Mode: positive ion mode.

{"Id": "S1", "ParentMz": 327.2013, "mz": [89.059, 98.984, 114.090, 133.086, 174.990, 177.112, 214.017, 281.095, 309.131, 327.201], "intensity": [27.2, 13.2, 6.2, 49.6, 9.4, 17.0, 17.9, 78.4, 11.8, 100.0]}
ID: Composition C14H31O8+; not identified further. It comes off at 3.9 min.

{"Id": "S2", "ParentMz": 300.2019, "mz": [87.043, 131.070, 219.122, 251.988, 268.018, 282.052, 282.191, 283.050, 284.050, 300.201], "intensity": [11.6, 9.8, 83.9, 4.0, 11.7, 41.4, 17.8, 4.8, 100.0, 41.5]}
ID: Precursor loses H2O to 282.191. By mass alone: 87.043 C4H7O2+. It comes off at 3.3 min.

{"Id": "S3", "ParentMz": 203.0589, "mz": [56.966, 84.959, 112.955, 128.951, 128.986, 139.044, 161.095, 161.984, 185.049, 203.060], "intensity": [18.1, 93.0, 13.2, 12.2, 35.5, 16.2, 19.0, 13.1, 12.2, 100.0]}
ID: Probably not a sample metabolite as such: calcium adduct ion, CaC7H15O4+. (p = 0.66). It comes off at 3.9 min.

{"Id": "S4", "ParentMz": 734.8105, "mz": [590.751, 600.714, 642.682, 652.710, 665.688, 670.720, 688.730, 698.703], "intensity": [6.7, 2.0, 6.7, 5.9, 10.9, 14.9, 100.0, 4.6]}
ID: Probably not a sample metabolite as such: salt cluster ion, C10H6O16F6Na7K2+. This scan alone may not settle the call. (p = 0.83). It comes off at 0.9 min.

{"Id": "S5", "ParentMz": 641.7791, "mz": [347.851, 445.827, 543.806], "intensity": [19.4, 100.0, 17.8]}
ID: Reads as inorganic or metal-containing ion. (p = 0.80). It comes off at 1.0 min.

{"Id": "S6", "ParentMz": 194.1177, "mz": [58.065, 107.049, 116.994, 134.892, 135.005, 135.044, 152.903, 175.918, 180.909, 194.117], "intensity": [4.4, 15.8, 4.3, 5.1, 7.1, 69.4, 5.7, 6.5, 3.1, 100.0], "assignment": ["C3H8N+", "C7H7O+ loss of C4H9NO", "", "", "", "C8H7O2+ loss of C3H9N", "", "", "", "C11H16NO2+ precursor"]}
ID: Composition C11H16NO2+; not identified further. This scan alone may not settle the call. (p = 0.97). It comes off at 2.8 min.

{"Id": "S7", "ParentMz": 388.2530, "mz": [89.059, 129.055, 133.086, 177.112, 219.124, 327.203, 355.068, 371.100, 371.229, 388.255], "intensity": [8.0, 6.4, 26.5, 10.2, 6.6, 5.9, 13.3, 7.6, 100.0, 42.6], "assignment": ["C4H9O2+ from *CCOCCO", "C6H9O3+", "C6H13O3+ from *CCOCCOCCO", "C8H17O4+ from *CCOCCOCCOCCO", "", "C14H31O8+ from *OCCOCCOCCOCCOCCOCCOCCO", "", "", "C16H35O9+ loss of NH3", "C16H38NO9+ precursor"]}
ID: [M+NH4]+ of C16H34O9, probably Octaethylene glycol, OCCOCCOCCOCCOCCOCCOCCOCCO. Likely class: Organooxygen compounds. (p = 0.87). It comes off at 4.1 min.
Candidates for C16H34O9 [M+NH4]+, with the chance of each: Octaethylene glycol, OCCOCCOCCOCCOCCOCCOCCOCCO: 0.87 | other: 0.13

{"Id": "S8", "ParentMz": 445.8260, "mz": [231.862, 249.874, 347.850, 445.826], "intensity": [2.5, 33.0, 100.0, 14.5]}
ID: Reads as inorganic or metal-containing ion. (p = 0.80). It comes off at 1.1 min.

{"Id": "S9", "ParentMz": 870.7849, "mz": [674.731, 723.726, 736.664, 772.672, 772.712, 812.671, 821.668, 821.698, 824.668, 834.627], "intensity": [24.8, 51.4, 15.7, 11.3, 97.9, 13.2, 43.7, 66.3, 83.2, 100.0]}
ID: Probably not a sample metabolite as such: salt cluster ion, C12H8O20F6Na9K2+. This scan alone may not settle the call. (p = 0.75). It comes off at 0.9 min.

{"Id": "S10", "ParentMz": 369.2120, "mz": [127.075, 129.092, 133.086, 157.086, 201.114, 263.151, 307.174, 333.193, 351.201, 369.212], "intensity": [52.0, 4.1, 11.0, 14.5, 5.7, 7.7, 8.1, 13.7, 100.0, 73.9], "assignment": ["C7H11O2+", "C7H13O2+", "C6H13O3+", "C8H13O3+", "", "C12H23O6+", "C14H27O7+ loss of C2H6O2", "C16H29O7+ loss of 2 H2O", "C16H31O8+ loss of H2O", "C16H33O9+ precursor"]}
ID: Ion formula probably C16H33O9+. This ion alone may not settle the call. (p = 0.77). It comes off at 4.4 min.

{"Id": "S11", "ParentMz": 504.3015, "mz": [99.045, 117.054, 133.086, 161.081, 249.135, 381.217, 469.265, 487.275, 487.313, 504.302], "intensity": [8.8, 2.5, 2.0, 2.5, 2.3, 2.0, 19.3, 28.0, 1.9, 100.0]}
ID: Precursor loses NH3 to 487.275, H2O + NH3 to 469.265. By mass alone: 117.054 C5H9O3+, 99.045 C5H7O2+. It comes off at 4.4 min.

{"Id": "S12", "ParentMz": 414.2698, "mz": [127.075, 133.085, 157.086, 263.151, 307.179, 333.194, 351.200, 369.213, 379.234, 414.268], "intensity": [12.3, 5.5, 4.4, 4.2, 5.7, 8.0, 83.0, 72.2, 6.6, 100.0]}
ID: Tentative formulas, best first: C18H40NO9+ (70% of fragment height). If C18H40NO9+: fragments: 379.234 C18H35O8+, 369.213 C16H33O9+, 351.200 C16H31O8+, 157.086 C8H13O3+, 133.085 C6H13O3+, 127.075 C7H11O2+. Precursor loses C2H7N to 369.213. It comes off at 4.4 min.

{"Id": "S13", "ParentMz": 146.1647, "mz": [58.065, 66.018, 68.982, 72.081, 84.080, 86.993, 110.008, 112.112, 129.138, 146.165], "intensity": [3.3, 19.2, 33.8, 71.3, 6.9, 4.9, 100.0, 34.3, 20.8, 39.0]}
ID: [M+H]+ of C7H19N3, probably spermidine, NCCCCNCCCN. Much of the strong signal is not assigned to this ion. It comes off at 0.8 min.

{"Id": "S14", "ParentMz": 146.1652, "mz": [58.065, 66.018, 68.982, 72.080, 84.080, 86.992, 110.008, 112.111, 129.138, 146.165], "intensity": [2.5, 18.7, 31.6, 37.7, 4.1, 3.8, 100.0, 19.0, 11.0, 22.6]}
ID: Composition C7H20N3+; not identified further. This scan alone may not settle the call. Much of the strong signal is not assigned to this ion. It comes off at 0.8 min.

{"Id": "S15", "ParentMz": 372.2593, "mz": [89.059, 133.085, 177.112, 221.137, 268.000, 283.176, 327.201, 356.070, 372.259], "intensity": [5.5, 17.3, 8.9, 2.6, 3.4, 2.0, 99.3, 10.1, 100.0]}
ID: Precursor loses C2H7N to 327.201. By mass alone: 89.059 C4H9O2+. It comes off at 3.9 min.

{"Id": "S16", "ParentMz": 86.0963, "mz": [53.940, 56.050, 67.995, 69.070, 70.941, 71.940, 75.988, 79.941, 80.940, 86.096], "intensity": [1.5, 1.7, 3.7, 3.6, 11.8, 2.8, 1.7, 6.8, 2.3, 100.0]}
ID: Likely formula C5H11N ([M+H]+, ion C5H12N+). It comes off at 2.7 min.

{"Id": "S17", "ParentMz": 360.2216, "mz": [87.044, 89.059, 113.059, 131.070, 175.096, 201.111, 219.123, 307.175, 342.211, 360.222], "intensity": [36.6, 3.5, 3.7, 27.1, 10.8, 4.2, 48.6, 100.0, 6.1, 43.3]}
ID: By mass alone: 87.044 C4H7O2+. It comes off at 3.8 min.

{"Id": "S18", "ParentMz": 432.2798, "mz": [87.044, 133.085, 175.100, 219.126, 335.169, 351.201, 353.183, 414.270, 415.254, 432.281], "intensity": [4.4, 2.9, 3.4, 2.4, 12.3, 16.8, 5.2, 7.7, 6.4, 100.0], "assignment": ["C4H7O2+", "C6H13O3+", "C11H13NO+•", "C13H17NO2+•", "", "C16H31O8+ loss of C2H11NO2", "", "C18H40NO9+ loss of H2O", "C18H39O10+ loss of NH3", "C18H42NO10+ precursor"]}
ID: Ion formula probably C18H42NO10+. This spectrum alone may not be enough to confirm it. (p = 0.60). It comes off at 3.9 min.

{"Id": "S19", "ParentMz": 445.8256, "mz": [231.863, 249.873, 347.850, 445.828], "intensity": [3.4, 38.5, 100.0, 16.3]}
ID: Reads as inorganic or metal-containing ion. (p = 0.80). It comes off at 1.0 min.

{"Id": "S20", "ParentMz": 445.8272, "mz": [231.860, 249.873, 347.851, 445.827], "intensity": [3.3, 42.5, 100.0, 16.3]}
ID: Reads as inorganic or metal-containing ion. (p = 0.80). It comes off at 1.2 min.

{"Id": "S21", "ParentMz": 400.2898, "mz": [127.074, 133.085, 239.148, 319.192, 337.220, 355.232, 365.180, 365.218, 383.192, 400.290], "intensity": [6.0, 10.4, 5.5, 24.2, 3.4, 100.0, 16.6, 5.1, 14.8, 22.5], "assignment": ["", "C6H13O3+", "C10H23O6+", "", "", "C16H35O8+ loss of C2H7N", "", "", "", "C18H42NO8+ precursor"]}
ID: Ion formula probably C18H42NO8+. This spectrum alone may not be enough to confirm it. (p = 0.60). It comes off at 4.4 min.

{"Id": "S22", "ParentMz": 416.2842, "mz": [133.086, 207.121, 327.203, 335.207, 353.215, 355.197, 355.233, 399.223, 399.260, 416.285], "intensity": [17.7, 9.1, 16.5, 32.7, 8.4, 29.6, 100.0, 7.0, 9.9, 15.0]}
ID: Unknown. It comes off at 4.3 min.

{"Id": "S23", "ParentMz": 432.2801, "mz": [89.059, 133.085, 177.112, 221.140, 335.208, 371.228, 379.198, 414.232, 415.254, 432.280], "intensity": [4.4, 17.2, 8.3, 2.1, 3.7, 4.4, 5.6, 2.2, 100.0, 60.3], "assignment": ["C4H9O2+ from *CCOCCO", "C6H13O3+ from *CCOCCOCCO", "C8H17O4+ from *CCOCCOCCOCCO", "", "", "C16H35O9+ from *OCCOCCOCCOCCOCCOCCOCCOCCO", "", "", "C18H39O10+ loss of NH3", "C18H42NO10+ precursor"]}
ID: [M+NH4]+ of C18H38O10, probably Nonaethylene glycol, OCCOCCOCCOCCOCCOCCOCCOCCOCCO. Likely class: Organooxygen compounds. (p = 0.84). It comes off at 4.2 min.
Candidates for C18H38O10 [M+NH4]+, with the chance of each: Nonaethylene glycol, OCCOCCOCCOCCOCCOCCOCCOCCOCCO: 0.84 | other: 0.16

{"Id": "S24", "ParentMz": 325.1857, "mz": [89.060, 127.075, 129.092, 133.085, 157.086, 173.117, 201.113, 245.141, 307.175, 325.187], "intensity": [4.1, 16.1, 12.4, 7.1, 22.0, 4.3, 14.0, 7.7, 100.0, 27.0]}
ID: Tentative formulas, best first: C14H29O8+ (66% of fragment height); C15H25N4O4+ (88% of fragment height). If right, neutral C14H28O8, [M+H]+. If C14H29O8+: fragment formulas: 307.175 C14H27O7+, 173.117 C9H17O3+, 157.086 C8H13O3+, 133.085 C6H13O3+, 129.092 C7H13O2+, 127.075 C7H11O2+, 89.060 C4H9O2+. Precursor loses H2O to 307.175. It comes off at 4.3 min.

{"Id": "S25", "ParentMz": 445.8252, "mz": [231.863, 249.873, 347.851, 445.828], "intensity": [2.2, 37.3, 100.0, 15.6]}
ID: Reads as inorganic or metal-containing ion. (p = 0.80). It comes off at 1.0 min.

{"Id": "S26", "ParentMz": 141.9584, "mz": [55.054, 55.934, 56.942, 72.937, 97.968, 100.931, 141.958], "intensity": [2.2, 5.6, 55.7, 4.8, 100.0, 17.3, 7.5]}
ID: Reads as inorganic or metal-containing ion. (p = 0.80). It comes off at 1.4 min.

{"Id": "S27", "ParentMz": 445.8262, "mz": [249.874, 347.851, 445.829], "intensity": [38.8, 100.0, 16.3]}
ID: Reads as inorganic or metal-containing ion. (p = 0.80). It comes off at 1.1 min.

{"Id": "S28", "ParentMz": 344.2277, "mz": [87.044, 131.073, 175.096, 247.117, 263.149, 308.208, 326.220, 327.074, 327.198, 344.229], "intensity": [14.6, 3.3, 37.5, 2.1, 67.7, 2.3, 18.8, 2.3, 2.4, 100.0], "assignment": ["C4H7O2+", "", "C8H15O4+", "", "C12H23O6+ loss of C2H11NO2", "", "", "", "", "C14H34NO8+ precursor"]}
ID: Tentatively heptaethylene glycol, OCCOCCOCCOCCOCCOCCOCCO (C14H30O8, [M+NH4]+). Likely class: Organooxygen compounds. (p = 0.51). It comes off at 3.6 min.
Candidates for C14H30O8 [M+NH4]+, with the chance of each: heptaethylene glycol, OCCOCCOCCOCCOCCOCCOCCO: 0.51 | other: 0.49

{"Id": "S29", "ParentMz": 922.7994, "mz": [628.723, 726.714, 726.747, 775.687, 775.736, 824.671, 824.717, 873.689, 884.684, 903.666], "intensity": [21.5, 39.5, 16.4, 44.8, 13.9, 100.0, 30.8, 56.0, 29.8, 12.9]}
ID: Probably not a sample metabolite as such: salt cluster ion, C13H9O22F6Na11K+. This scan alone may not settle the call. (p = 0.81). It comes off at 0.9 min.

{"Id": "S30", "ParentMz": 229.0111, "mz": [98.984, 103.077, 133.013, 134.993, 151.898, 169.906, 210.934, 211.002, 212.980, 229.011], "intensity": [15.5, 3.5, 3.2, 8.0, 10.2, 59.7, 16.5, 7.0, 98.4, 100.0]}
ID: Reads as inorganic or metal-containing ion. (p = 0.80). It comes off at 1.0 min.

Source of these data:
Source: Escherichia coli
Mass spectrometer: TripleTOF 6600
Time: 24 h (stationary phase)
Strain: W3110
Project: Multi-omics of E coli W3110 microbeMASST submission
